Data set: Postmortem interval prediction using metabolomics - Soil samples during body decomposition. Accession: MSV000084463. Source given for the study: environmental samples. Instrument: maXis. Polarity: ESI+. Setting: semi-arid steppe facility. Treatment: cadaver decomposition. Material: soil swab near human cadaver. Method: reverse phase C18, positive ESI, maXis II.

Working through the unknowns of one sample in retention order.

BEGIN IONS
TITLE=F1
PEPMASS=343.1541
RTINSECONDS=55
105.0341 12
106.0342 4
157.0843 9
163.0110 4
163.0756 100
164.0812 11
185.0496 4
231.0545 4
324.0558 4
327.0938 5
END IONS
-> [M+H]+ of C20H22O5, probably Di(propylene glycol) dibenzoate, CC(COCC(C)OC(=O)c1ccccc1)OC(=O)c1ccccc1. This scan alone may not settle the call. Confidence 0.76.
Assigned peaks: 163.0756: C10H11O2+; 157.0843: C8H13O3+; 105.0341: C7H5O+ benzoyl
Chance of each structure for C20H22O5 [M+H]+: Di(propylene glycol) dibenzoate, CC(COCC(C)OC(=O)c1ccccc1)OC(=O)c1ccccc1 76%; 2-(2-benzoyloxypropoxy)propyl benzoate, CC(COC(=O)c1ccccc1)OCC(C)OC(=O)c1ccccc1 5%; other 19%

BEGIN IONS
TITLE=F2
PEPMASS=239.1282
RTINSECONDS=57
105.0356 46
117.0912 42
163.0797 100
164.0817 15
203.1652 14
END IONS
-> The ion is C13H19O4+. This scan alone may not settle the call. Some main peaks are unassigned, so the spectrum may be mixed.

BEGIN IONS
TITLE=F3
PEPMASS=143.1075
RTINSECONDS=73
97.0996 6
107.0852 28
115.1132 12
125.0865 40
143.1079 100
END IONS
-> C8H15O2+; most likely C8H14O2 as [M+H]+. No structure assigned. Confidence 0.83.
Assigned peaks: 143.1079: C8H15O2+ precursor; 115.1132: C7H15O+ (CO lost); 107.0852: C8H11+ (2 H2O lost); 97.0996: C7H13+ (CH2O2 lost)
Chance of each structure for C8H14O2 [M+H]+: gamma-Octanolactone, CCCCC1CCC(=O)O1 31%; other 69%

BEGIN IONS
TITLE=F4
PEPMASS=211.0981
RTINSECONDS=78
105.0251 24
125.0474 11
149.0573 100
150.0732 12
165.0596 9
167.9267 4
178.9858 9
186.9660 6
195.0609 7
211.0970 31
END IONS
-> Ion formula probably C11H15O4+. This scan alone may not settle the call. Some main peaks are unassigned, so the spectrum may be mixed.

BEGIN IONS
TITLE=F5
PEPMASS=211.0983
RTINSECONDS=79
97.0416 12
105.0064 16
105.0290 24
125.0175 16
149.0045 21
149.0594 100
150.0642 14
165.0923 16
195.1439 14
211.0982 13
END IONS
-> The ion is C11H15O4+. This scan alone may not settle the call.

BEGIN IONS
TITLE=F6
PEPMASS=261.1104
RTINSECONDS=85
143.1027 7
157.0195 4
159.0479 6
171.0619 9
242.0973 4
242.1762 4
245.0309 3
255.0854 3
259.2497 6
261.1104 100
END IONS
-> The ion is C13H18NaO4+. This ion alone may not settle the call.

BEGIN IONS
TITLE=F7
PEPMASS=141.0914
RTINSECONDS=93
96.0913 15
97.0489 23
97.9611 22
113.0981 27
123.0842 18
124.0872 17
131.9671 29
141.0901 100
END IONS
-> The ion is C8H13O2+. This scan alone may not settle the call.

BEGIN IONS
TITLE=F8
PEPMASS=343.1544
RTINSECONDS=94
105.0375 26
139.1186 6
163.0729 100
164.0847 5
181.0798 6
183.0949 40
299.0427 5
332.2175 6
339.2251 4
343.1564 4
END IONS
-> Ion formula probably C20H23O5+. This scan alone may not settle the call. Some main peaks are unassigned, so the spectrum may be mixed.

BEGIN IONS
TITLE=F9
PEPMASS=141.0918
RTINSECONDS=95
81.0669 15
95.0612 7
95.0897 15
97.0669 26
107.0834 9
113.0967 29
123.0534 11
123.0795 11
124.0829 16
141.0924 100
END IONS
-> Ion formula probably C8H13O2+.

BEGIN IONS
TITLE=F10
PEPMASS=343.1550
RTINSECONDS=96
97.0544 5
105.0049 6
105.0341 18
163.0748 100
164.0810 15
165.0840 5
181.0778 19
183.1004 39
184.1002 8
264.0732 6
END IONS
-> [M+H]+ of C20H22O5; a weak lead is Di(propylene glycol) dibenzoate, CC(COCC(C)OC(=O)c1ccccc1)OC(=O)c1ccccc1 or something close to it. Confidence 0.60.
Assigned peaks: 183.1004: C10H15O3+; 163.0748: C10H11O2+; 105.0341: C7H5O+
Chance of each structure for C20H22O5 [M+H]+: Di(propylene glycol) dibenzoate, CC(COCC(C)OC(=O)c1ccccc1)OC(=O)c1ccccc1 30%; 2-(2-benzoyloxypropoxy)propyl benzoate, CC(COC(=O)c1ccccc1)OCC(C)OC(=O)c1ccccc1 20%; 3-(3-benzoyloxypropoxy)propyl benzoate, O=C(OCCCOCCCOC(=O)c1ccccc1)c1ccccc1 10%; 3-(2-benzoyloxypropoxy)propyl benzoate, CC(COCCCOC(=O)c1ccccc1)OC(=O)c1ccccc1 4%; other 36%

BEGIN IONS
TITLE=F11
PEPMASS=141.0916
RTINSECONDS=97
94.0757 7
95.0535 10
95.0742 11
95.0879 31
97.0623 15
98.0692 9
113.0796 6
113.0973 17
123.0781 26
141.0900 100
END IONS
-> The ion is C8H13O2+. This scan alone may not settle the call.

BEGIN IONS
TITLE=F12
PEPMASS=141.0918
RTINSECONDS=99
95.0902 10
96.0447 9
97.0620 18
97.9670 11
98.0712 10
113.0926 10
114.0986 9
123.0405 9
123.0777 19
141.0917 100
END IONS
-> The ion is C8H13O2+. This scan alone may not settle the call.

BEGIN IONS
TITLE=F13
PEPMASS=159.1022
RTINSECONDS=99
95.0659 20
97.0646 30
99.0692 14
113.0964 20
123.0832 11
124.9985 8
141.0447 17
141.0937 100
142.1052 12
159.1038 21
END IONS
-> The ion is C8H15O3+. This scan alone may not settle the call.

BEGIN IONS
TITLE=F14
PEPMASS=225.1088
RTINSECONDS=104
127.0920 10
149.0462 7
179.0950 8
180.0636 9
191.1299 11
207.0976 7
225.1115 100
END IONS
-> Ion formula probably C10H18NaO4+. This scan alone may not settle the call.

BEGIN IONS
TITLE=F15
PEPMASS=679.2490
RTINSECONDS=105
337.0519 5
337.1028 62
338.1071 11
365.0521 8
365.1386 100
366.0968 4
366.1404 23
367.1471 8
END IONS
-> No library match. Formula candidates: C40H39O10+ (score 0.25, explains 92%).

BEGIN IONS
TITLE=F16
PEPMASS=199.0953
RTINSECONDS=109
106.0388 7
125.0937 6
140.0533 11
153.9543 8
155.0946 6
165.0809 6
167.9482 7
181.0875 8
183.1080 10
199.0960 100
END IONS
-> Ion formula probably C10H15O4+. This scan alone may not settle the call.

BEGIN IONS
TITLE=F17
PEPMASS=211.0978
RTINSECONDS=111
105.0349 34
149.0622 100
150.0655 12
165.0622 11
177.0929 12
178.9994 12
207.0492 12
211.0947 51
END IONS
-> The ion is C11H15O4+. This scan alone may not settle the call.

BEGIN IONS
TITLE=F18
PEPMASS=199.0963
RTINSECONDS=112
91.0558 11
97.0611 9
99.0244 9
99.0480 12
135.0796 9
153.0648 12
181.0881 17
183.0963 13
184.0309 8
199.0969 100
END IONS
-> Ion formula probably C10H15O4+.

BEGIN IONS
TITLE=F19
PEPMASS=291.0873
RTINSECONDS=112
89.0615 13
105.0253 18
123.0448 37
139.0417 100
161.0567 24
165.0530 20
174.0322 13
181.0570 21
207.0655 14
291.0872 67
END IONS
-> C15H15O6+; most likely C15H14O6 as [M+H]+. No structure assigned. Some main peaks are unassigned, so the spectrum may be mixed.

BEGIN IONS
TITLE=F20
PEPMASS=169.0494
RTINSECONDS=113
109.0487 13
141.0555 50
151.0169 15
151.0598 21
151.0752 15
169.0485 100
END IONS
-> Ion formula probably C8H9O4+.

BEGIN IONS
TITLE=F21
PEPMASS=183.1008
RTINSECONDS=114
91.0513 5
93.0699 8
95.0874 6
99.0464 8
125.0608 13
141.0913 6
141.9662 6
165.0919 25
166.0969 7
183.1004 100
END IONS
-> C10H15O3+; most likely C10H14O3 as [M+H]+. No structure assigned.

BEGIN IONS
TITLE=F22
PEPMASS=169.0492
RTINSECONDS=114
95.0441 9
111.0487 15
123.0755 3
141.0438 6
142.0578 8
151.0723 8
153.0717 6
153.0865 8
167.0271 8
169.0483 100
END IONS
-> The ion is C8H9O4+. This scan alone may not settle the call.

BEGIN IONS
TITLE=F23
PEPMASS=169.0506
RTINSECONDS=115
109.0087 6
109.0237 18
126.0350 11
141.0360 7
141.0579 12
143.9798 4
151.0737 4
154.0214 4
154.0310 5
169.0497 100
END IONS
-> Ion formula probably C8H9O4+.

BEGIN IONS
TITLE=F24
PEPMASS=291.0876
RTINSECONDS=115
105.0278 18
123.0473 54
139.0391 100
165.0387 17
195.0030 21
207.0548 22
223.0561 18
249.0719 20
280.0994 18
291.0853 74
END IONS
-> C15H15O6+; most likely C15H14O6 as [M+H]+. No structure assigned.

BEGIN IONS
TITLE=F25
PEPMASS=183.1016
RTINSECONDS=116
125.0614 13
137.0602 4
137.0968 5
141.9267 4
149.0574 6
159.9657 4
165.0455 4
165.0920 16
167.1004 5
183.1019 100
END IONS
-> C10H15O3+; most likely C10H14O3 as [M+H]+. No structure assigned. Confidence 0.80.
Assigned peaks: 183.1019: C10H15O3+ precursor; 165.0920: C10H13O2+ (H2O lost); 137.0968: C9H13O+ (CH2O2 lost); 137.0602: C8H9O2+ (C2H6O lost); 125.0614: C7H9O2+ (C3H6O lost)
Chance of each structure for C10H14O3 [M+H]+: 2,2,3a-trimethyl-4,7a-dihydro-1,3-benzodioxol-5-one, CC1(C)OC2C=CC(=O)CC2(C)O1 20%; 3-(4-methoxyphenoxy)propan-1-ol, COc1ccc(OCCCO)cc1 5%; UNII-14V1A0283O, CC(=O)CCC1=CC(=O)OC1(C)C 4%; other 71%

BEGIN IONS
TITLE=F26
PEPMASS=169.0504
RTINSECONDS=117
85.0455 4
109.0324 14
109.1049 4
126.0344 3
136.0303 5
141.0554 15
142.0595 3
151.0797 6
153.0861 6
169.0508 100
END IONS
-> Ion formula probably C8H9O4+.

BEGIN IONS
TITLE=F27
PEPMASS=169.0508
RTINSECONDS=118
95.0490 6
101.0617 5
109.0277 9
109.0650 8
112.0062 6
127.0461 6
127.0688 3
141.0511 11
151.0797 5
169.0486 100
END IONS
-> The ion is C8H9O4+. This scan alone may not settle the call.

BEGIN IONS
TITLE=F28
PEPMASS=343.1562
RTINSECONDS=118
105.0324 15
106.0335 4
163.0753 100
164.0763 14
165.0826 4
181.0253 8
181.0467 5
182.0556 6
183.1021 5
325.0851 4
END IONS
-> [M+H]+ of C20H22O5; probably Di(propylene glycol) dibenzoate, CC(COCC(C)OC(=O)c1ccccc1)OC(=O)c1ccccc1 or a near isomer. Class: Benzene and substituted derivatives. This scan alone may not settle the call. Confidence 0.79.
Assigned peaks: 183.1021: C10H15O3+; 163.0753: C10H11O2+; 105.0324: C7H5O+
Chance of each structure for C20H22O5 [M+H]+: Di(propylene glycol) dibenzoate, CC(COCC(C)OC(=O)c1ccccc1)OC(=O)c1ccccc1 39%; 2-(2-benzoyloxypropoxy)propyl benzoate, CC(COC(=O)c1ccccc1)OCC(C)OC(=O)c1ccccc1 9%; 3-(3-benzoyloxypropoxy)propyl benzoate, O=C(OCCCOCCCOC(=O)c1ccccc1)c1ccccc1 8%; 2-(1-benzoyloxypropan-2-yloxy)propyl benzoate, CC(COC(=O)c1ccccc1)OC(C)COC(=O)c1ccccc1 7%; other 37%

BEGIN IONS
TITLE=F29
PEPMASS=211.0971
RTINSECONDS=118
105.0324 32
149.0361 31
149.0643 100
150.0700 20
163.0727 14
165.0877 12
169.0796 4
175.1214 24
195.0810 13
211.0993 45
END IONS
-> The ion is C11H15O4+. This scan alone may not settle the call. Some main peaks are unassigned, so the spectrum may be mixed.

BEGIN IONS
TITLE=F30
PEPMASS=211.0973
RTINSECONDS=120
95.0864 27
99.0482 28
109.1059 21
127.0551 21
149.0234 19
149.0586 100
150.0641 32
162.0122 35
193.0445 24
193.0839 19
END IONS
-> C11H15O4+; most likely C11H14O4 as [M+H]+. No structure assigned. This scan alone may not settle the call. Confidence 0.80.
Assigned peaks: 193.0839: C11H13O3+ (H2O lost); 149.0586: C9H9O2+ (C2H6O2 lost); 149.0234: C8H5O3+ (C3H10O lost); 127.0551: C10H7+ (CH8O4 lost); 95.0864: C7H11+
Chance of each structure for C11H14O4 [M+H]+: 2-(2-Hydroxyethoxy)ethyl benzoate, O=C(OCCOCCO)c1ccccc1 22%; 2-(methoxymethoxy)ethyl benzoate, COCOCCOC(=O)c1ccccc1 4%; other 74%

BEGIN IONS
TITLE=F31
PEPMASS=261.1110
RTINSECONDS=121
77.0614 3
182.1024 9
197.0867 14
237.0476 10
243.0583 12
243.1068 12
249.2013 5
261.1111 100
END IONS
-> The ion is C13H18NaO4+. This ion alone may not settle the call.

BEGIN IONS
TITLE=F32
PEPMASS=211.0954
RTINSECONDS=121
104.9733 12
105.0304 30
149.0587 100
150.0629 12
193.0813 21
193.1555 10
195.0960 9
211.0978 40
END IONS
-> [M+H]+ of C11H14O4, probably 2-(2-Hydroxyethoxy)ethyl benzoate, O=C(OCCOCCO)c1ccccc1. Class: Benzene and substituted derivatives. This scan alone may not settle the call. Confidence 0.76.
Assigned peaks: 211.0978: C11H15O4+ precursor; 149.0587: C9H9O2+ (C2H6O2 lost)
Chance of each structure for C11H14O4 [M+H]+: 2-(2-Hydroxyethoxy)ethyl benzoate, O=C(OCCOCCO)c1ccccc1 76%; other 24%

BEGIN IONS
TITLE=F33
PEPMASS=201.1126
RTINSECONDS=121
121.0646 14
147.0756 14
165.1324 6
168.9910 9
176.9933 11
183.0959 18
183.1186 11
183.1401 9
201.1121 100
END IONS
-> Ion formula probably C10H17O4+. This scan alone may not settle the call.

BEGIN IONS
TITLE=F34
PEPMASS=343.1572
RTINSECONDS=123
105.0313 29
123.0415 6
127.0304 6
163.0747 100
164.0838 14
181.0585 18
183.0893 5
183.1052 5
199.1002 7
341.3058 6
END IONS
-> Tentatively Di(propylene glycol) dibenzoate, CC(COCC(C)OC(=O)c1ccccc1)OC(=O)c1ccccc1 (C20H22O5, [M+H]+). This scan alone may not settle the call. Confidence 0.56.
Assigned peaks: 163.0747: C10H11O2+
Chance of each structure for C20H22O5 [M+H]+: Di(propylene glycol) dibenzoate, CC(COCC(C)OC(=O)c1ccccc1)OC(=O)c1ccccc1 56%; 2-(2-benzoyloxypropoxy)propyl benzoate, CC(COC(=O)c1ccccc1)OCC(C)OC(=O)c1ccccc1 6%; 3-(3-benzoyloxypropoxy)propyl benzoate, O=C(OCCCOCCCOC(=O)c1ccccc1)c1ccccc1 5%; other 33%
